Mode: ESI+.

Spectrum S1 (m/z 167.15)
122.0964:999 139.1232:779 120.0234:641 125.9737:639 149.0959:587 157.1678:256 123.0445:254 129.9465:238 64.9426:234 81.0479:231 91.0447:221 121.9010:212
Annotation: Unknown. Eluted at 1.6 min.

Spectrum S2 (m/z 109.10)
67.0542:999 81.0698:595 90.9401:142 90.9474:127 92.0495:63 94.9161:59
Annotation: No confident match or formula. Eluted at 2.1 min.

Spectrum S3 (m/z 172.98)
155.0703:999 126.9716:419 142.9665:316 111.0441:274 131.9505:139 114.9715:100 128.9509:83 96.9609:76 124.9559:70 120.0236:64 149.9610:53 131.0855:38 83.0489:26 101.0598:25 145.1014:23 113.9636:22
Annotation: Reads as inorganic or metal-containing ion. Eluted at 2.4 min.

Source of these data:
Source given for the study: environmental samples
Instrument: LTQ Orbitrap Velos Pro
Run details: setting: East Elk stream; material: stream water; health: hydraulic fracturing unimpacted; treatment: DBNPA biocide; time: day 28; microcosm type: abiotic
Project: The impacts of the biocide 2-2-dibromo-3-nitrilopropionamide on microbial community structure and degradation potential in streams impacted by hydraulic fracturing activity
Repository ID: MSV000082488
